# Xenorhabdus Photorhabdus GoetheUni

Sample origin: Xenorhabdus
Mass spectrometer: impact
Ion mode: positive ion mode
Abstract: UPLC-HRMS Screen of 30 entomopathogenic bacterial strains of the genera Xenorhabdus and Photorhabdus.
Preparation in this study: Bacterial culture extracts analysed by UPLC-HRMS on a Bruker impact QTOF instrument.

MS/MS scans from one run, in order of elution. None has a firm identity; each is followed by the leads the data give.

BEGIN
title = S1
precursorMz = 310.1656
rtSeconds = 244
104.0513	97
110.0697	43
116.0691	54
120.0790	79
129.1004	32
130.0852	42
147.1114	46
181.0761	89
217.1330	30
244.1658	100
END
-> By mass alone: 116.0691 C5H10NO2+.

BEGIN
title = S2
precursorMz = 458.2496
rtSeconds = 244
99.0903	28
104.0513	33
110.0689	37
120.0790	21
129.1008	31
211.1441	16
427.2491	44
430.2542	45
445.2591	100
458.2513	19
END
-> Mass differences fit CO to 430.2542. By mass alone: 99.0903 C5H11N2+.

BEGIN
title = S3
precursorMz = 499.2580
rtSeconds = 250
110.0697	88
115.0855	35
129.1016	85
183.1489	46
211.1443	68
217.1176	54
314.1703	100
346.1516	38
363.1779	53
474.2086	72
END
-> By mass alone: 115.0855 C5H11N2O+.

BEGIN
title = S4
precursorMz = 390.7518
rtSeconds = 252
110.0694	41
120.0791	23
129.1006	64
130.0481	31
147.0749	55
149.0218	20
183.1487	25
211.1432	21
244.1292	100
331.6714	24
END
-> Not annotated.

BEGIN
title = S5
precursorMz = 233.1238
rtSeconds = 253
105.0673	28
116.0479	76 <C8H6N+>
118.0633	14
127.0803	18
130.0634	25 <C9H8N+>
134.0954	15 <C9H12N+>
144.0439	85
155.1160	17 <C8H15N2O+>
183.1123	67 <C9H15N2O2+>
186.0551	100
END
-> Tentative composition C11H18N2NaO2+. Another ion of the same compound would help confirm this. Estimated probability 0.54.

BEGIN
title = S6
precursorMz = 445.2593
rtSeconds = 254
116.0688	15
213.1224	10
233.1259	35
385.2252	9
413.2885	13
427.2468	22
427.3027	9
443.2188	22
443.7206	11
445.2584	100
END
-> Mass differences fit H2O to 427.2468. By mass alone: 116.0688 C5H10NO2+.

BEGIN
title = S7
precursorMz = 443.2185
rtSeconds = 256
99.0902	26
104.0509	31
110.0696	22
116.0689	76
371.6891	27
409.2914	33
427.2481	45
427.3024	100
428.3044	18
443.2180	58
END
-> By mass alone: 116.0689 C5H10NO2+, 99.0902 C5H11N2+.

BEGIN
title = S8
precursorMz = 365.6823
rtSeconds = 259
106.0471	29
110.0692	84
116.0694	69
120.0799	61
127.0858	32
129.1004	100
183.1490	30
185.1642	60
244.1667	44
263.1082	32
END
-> By mass alone: 116.0694 C5H10NO2+, 106.0471 C3H8NO3+.

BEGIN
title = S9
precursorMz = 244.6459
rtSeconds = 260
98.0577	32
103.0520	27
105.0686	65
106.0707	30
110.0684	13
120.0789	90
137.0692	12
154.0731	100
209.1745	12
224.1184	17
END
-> No annotation.

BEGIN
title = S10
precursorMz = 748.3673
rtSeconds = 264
213.1228	26 <C10H17N2O3+>
217.1311	28 <C13H17N2O+>
244.1292	23
244.1653	86
245.1296	18
245.1687	19
261.0908	24
391.2346	14
488.2887	22
748.3669	100 <precursor>
END
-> [M+H]+ of C35H53N7O9S; a weak lead is CSCCC(NC(=O)C(N)CCC(=O)O)C(=O)N1CCCC1C(=O)NC(Cc1ccccc1)C(=O)N1CCCC1C(=O)NC(CCCCN)C(=O)O or something close to it. Estimated probability 0.51.
Candidates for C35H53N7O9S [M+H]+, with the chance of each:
0.38 CSCCC(NC(=O)C(N)CCC(=O)O)C(=O)N1CCCC1C(=O)NC(Cc1ccccc1)C(=O)N1CCCC1C(=O)NC(CCCCN)C(=O)O
0.04 CSCCC(N)C(=O)NC(CCC(=O)O)C(=O)N1CCCC1C(=O)NC(Cc1ccccc1)C(=O)N1CCCC1C(=O)NC(CCCCN)C(=O)O (in silico)
0.58 other

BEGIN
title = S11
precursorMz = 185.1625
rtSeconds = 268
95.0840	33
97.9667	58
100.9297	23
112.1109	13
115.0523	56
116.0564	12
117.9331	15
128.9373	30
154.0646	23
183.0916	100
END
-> Tentative composition C10H21N2O+. A better scan would help confirm this. Much of the strong signal is not assigned to this ion.

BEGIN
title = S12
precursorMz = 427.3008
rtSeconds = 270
99.0898	57 <C5H11N2+>
100.0739	22 <C5H10NO+>
128.1055	27 <C7H14NO+>
141.1121	16 <C6H13N4+>
142.0962	19 <C6H12N3O+>
212.1754	15
215.1387	23
367.2701	20 <C19H35N4O3+>
409.2917	62 <C20H37N6O3+>
427.3020	100 <precursor>
END
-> Likely leupeptin, CC(=O)NC(CC(C)C)C(=O)NC(CC(C)C)C(=O)NC(C=O)CCCNC(=N)N or a close isomer (C20H38N6O4, [M+H]+). Likely class: Carboxylic acids and derivatives. Estimated probability 0.79.
Candidates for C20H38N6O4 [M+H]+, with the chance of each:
0.24 leupeptin, CC(=O)NC(CC(C)C)C(=O)NC(CC(C)C)C(=O)NC(C=O)CCCNC(=N)N
0.03 Acetyl-leucyl-isoleucyl-argininal, CCC(C)C(NC(=O)C(CC(C)C)NC(C)=O)C(=O)NC(C=O)CCCNC(=N)N
0.73 other

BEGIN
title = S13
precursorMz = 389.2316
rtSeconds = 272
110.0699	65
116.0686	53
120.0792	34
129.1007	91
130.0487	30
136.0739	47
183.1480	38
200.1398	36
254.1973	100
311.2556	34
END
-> By mass alone: 116.0686 C5H10NO2+.

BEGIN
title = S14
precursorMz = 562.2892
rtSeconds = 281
104.0511	17 <C4H10NS+>
175.1077	6 <C7H15N2O3+>
185.0919	12 <C8H13N2O3+>
203.1023	9 <C8H15N2O4+>
220.1443	10
229.1543	100
230.1575	11
360.1942	10
427.3024	15 <C22H43N4O2S+>
547.3713	8
END
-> Likely formula C24H43N5O8S ([M+H]+, ion C24H44N5O8S+). Estimated probability 0.88.

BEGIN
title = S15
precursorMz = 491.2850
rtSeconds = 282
110.0696	7 <C5H8N3+>
116.0690	9 <C5H10NO2+>
129.1010	8 <C6H13N2O+>
136.0750	22 <C8H10NO+>
213.1230	45
214.1272	4
229.1543	100
230.1584	7
235.1437	10
244.1291	6
END
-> Tentative composition C25H39N4O6+. Estimated probability 0.78.

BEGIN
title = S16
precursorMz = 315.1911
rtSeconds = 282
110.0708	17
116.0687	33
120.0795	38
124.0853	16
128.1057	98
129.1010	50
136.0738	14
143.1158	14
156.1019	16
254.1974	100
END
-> Formula candidates: C15H27N2O5+, score 0.22. By mass alone: 116.0687 C5H10NO2+.

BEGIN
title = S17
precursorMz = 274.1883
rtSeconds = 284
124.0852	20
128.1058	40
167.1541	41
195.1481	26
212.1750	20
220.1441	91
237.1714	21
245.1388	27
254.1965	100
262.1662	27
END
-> By mass alone: 167.1541 C10H19N2+.

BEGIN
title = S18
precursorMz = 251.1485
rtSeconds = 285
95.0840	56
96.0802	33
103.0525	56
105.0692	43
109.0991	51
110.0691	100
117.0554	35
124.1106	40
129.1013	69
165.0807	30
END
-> Formula candidates: C12H19N4O2+, score 0.24.

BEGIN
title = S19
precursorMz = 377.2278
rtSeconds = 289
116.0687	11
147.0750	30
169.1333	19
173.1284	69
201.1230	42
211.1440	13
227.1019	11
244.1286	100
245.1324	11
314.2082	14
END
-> By mass alone: 116.0687 C5H10NO2+.

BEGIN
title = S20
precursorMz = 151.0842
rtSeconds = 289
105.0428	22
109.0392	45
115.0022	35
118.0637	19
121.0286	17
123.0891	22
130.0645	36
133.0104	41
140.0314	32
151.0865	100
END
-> Mass differences fit CO to 123.0891, C2H6O to 105.0428.

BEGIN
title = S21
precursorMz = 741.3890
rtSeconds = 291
155.0801	21 <C7H11N2O2+>
217.1331	19 <C13H17N2O+>
230.1133	62
244.1292	100
245.1294	32
365.2174	19
440.2504	27
484.2921	28
512.2863	37
741.3932	87 <precursor>
END
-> [M+H]+ of C36H52N8O9; a weak lead is CCC(C)C(NC(=O)C1CCCN1C(=O)CNC(=O)C1CCCN1C(=O)C(N)Cc1ccccc1)C(=O)N1CCCC1C(=O)NC(CC(N)=O)C(=O)O or something close to it. Estimated probability 0.51.
Candidates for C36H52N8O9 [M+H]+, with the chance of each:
0.15 CCC(C)C(NC(=O)C1CCCN1C(=O)CNC(=O)C1CCCN1C(=O)C(N)Cc1ccccc1)C(=O)N1CCCC1C(=O)NC(CC(N)=O)C(=O)O
0.85 other

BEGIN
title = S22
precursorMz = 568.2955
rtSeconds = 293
129.1010	17 <C6H13N2O+>
169.1334	100 <C9H17N2O+>
197.1281	57 <C10H17N2O2+>
217.1190	16 <C14H17O2+>
328.2231	85
338.1341	47 <C15H20N3O6+>
409.2080	36
409.2895	27
427.3023	25 <C25H39N4O2+>
437.2020	35
END
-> Likely formula C26H41N5O9 ([M+H]+, ion C26H42N5O9+). Likely class: Polypeptides. Estimated probability 0.76.

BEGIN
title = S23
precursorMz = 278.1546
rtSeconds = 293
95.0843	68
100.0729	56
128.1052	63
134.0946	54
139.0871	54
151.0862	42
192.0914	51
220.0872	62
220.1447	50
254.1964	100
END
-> Unknown.

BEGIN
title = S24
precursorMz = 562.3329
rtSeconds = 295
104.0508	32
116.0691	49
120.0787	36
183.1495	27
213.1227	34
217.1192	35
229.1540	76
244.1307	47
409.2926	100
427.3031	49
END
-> By mass alone: 116.0691 C5H10NO2+.

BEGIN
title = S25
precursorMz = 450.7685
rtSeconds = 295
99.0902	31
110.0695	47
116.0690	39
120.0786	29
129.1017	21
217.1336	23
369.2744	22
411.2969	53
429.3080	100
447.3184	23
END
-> By mass alone: 116.0690 C5H10NO2+, 99.0902 C5H11N2+.

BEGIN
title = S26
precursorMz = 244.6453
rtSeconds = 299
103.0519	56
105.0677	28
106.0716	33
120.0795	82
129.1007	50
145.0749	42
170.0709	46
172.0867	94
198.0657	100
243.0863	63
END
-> No annotation.

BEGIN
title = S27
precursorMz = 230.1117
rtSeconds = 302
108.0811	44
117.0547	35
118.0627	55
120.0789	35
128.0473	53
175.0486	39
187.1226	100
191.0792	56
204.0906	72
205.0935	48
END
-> Unassigned.

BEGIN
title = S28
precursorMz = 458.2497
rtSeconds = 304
99.0903	55 <C5H11N2+>
100.0736	29
110.0694	33 <C5H8N3+>
116.0692	42 <C5H10NO2+>
120.0792	26 <C8H10N+>
129.1010	43 <C6H13N2O+>
423.3064	54
430.2555	27 <C21H32N7O3+>
441.3170	100
442.3216	44
END
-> Tentative composition C22H32N7O4+. A better scan would help confirm this. Estimated probability 0.70.

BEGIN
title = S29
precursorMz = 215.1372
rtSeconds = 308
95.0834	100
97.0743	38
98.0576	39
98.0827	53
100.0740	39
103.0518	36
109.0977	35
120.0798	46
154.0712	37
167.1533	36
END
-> Formula candidates: C10H19N2O3+, score 0.30. By mass alone: 167.1533 C10H19N2+.

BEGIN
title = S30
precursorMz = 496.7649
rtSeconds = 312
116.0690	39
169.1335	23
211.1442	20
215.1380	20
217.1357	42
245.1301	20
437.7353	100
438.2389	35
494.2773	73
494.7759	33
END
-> By mass alone: 169.1335 C9H17N2O+, 116.0690 C5H10NO2+.

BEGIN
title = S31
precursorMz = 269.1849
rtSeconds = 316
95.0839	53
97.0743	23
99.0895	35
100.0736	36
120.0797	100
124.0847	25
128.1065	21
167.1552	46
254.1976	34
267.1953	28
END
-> By mass alone: 99.0895 C5H11N2+.

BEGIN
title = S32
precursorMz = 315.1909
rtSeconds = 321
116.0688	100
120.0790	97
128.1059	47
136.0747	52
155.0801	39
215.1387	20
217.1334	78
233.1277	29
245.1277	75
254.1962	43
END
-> Formula candidates: C15H27N2O5+, score 0.33. By mass alone: 116.0688 C5H10NO2+.

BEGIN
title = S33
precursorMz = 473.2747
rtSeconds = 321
99.0901	15 <C5H11N2+>
127.0851	20 <C6H11N2O+>
155.0804	18 <C7H11N2O2+>
217.1337	11 <C13H17N2O+>
229.1541	100
230.1577	15
342.2027	17
437.2869	12
455.2968	30
471.2911	14
END
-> Likely formula C25H36N4O5 ([M+H]+, ion C25H37N4O5+). Likely class: Polypeptides. A better scan would help confirm this. Estimated probability 0.92.
Candidates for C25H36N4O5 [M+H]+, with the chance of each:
0.17 CCC(C)C(NC(=O)C1CCCN1C(=O)C(Cc1ccccc1)NC(=O)C1CCCN1)C(=O)O (in silico)
0.03 CC(C)CC(NC(=O)C1CCCN1C(=O)C(Cc1ccccc1)NC(=O)C1CCCN1)C(=O)O (in silico)
0.80 other

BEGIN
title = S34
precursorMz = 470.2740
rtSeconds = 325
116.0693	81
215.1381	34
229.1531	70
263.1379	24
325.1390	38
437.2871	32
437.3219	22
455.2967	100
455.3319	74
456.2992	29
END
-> By mass alone: 116.0693 C5H10NO2+.
